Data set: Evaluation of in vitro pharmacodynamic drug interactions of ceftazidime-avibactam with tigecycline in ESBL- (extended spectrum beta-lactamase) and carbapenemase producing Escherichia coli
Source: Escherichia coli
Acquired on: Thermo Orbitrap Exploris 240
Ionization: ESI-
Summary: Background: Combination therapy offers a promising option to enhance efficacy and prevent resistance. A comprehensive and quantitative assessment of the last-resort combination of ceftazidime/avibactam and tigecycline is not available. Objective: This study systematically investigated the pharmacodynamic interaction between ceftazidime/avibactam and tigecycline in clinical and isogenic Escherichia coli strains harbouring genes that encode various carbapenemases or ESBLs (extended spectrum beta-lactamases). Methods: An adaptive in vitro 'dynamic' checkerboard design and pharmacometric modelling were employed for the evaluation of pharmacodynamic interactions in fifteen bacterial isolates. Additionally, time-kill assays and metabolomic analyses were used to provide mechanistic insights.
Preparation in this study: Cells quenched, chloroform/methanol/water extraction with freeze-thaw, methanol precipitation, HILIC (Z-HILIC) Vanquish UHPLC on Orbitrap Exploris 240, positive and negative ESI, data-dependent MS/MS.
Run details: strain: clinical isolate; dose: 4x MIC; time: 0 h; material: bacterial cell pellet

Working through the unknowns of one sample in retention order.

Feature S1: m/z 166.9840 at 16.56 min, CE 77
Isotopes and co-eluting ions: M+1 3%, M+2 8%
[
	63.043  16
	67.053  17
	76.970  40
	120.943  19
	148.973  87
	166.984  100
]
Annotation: Likely inorganic or metal-containing ion.

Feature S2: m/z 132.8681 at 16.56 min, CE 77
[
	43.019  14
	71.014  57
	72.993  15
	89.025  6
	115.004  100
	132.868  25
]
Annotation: No confident match or formula. The spectrum may be mixed.

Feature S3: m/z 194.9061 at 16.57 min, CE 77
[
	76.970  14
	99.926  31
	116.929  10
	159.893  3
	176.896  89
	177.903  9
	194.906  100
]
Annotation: Likely inorganic or metal-containing ion.

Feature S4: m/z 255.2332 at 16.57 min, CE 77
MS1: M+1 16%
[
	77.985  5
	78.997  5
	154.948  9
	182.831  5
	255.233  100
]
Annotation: The ion is C16H31O2-.

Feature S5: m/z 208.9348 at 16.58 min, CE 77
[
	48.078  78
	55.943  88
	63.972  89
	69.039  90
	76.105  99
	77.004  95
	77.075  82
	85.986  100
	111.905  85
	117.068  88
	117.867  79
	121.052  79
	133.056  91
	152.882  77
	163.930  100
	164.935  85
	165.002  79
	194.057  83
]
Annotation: Best ion formula, uncertain: C5H3Cl2N2OS-. This scan alone may not settle the call. Much of the strong signal is not assigned to this ion.

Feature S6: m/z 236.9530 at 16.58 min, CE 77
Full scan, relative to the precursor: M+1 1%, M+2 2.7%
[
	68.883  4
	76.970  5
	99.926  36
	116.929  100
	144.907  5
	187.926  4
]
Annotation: Likely metal adduct ion.

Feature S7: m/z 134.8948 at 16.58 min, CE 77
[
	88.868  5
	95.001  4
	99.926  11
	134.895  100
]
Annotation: Likely inorganic or metal-containing ion. This scan alone may not settle the call.

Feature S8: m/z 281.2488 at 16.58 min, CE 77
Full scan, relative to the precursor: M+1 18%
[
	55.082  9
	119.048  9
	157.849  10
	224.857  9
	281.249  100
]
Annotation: The ion is C18H33O2-.

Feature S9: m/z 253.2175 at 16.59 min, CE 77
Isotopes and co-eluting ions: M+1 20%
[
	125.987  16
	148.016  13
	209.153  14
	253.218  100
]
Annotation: Likely formula C16H30O2 ([M-H]-, ion C16H29O2-).

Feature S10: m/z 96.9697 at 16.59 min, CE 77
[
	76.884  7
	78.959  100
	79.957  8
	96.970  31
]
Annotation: Best ion formula, uncertain: CH2ClO3-.
Assigned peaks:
- 96.970 CH2ClO3- (precursor)
- 78.959 CClO2-
Ranked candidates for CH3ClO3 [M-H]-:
- 10% chloromethanetriol, OC(O)(O)Cl
- 90% something else

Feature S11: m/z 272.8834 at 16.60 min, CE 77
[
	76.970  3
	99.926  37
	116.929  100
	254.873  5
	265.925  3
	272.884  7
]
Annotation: Likely inorganic or metal-containing ion. This scan alone may not settle the call.

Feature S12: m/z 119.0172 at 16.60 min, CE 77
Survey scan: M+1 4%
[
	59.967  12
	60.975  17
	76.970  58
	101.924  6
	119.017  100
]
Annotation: Best ion formula, uncertain: C4H7O2S-. Class: Sulfonyls.
Assigned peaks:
- 119.017 C4H7O2S- (precursor)
- 76.970 CHO2S-
- 60.975 CHOS-

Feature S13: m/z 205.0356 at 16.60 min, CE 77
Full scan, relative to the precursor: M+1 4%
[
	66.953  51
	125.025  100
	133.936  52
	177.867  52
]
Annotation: Likely formula C7H10O7 ([M-H]-, ion C7H9O7-). Much of the strong signal is not assigned to this ion.

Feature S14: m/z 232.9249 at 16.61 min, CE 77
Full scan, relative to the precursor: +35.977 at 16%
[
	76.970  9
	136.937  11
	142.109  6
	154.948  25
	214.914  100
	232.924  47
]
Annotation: Likely inorganic or metal-containing ion.

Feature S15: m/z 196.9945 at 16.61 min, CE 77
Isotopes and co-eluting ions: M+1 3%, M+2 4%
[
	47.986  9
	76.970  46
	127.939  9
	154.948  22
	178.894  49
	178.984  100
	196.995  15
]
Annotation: Likely inorganic or metal-containing ion.

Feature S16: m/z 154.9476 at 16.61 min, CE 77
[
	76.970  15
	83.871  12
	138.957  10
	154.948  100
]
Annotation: Best ion formula, uncertain: C2H3O4S2-. This scan alone may not settle the call. The spectrum may be mixed.

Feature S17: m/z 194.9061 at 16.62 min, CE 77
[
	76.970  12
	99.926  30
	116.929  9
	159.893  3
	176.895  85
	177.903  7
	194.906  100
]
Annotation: Likely inorganic or metal-containing ion.

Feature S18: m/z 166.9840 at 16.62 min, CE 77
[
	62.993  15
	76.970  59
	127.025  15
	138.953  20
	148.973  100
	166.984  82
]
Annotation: Likely inorganic or metal-containing ion.

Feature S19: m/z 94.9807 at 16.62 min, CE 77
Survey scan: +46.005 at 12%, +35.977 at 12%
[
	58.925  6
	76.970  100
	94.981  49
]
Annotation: Likely formula CH4O3S ([M-H]-, ion CH3O3S-). This scan alone may not settle the call.
Assigned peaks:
- 94.981 CH3O3S- (precursor)
- 76.970 CHO2S-
Ranked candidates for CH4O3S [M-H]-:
- 29% Methanesulfonic acid, CS(=O)(=O)O
- 5% C=S(=O)(O)O
- 3% hydroxymethanesulfinic acid, O=S(O)CO
- 63% something else

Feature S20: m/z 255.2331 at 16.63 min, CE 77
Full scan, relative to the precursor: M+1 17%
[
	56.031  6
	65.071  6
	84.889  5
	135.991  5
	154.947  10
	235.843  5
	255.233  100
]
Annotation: Best ion formula, uncertain: C16H31O2-.

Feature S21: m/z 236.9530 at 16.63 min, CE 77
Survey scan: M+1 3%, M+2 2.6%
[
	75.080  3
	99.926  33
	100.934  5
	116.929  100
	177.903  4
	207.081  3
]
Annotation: Likely inorganic or metal-containing ion. This scan alone may not settle the call.

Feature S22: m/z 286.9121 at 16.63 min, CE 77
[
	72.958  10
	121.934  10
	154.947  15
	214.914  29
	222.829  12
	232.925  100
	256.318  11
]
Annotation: Likely inorganic or metal-containing ion. This scan alone may not settle the call.

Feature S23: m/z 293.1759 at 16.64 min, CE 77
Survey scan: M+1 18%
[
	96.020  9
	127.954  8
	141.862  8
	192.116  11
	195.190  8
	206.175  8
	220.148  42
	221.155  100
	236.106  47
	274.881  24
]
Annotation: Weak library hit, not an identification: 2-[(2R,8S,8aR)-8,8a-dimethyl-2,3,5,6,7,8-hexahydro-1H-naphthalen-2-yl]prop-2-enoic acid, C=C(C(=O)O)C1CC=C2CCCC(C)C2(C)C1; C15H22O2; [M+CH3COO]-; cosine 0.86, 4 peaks. Formula candidates: C17H25O4- 0.87.

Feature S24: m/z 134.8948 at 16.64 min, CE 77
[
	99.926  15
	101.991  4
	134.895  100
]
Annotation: Likely inorganic or metal-containing ion. This scan alone may not settle the call.

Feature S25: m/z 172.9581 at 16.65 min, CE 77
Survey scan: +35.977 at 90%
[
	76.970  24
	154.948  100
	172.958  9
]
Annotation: Likely inorganic or metal-containing ion.
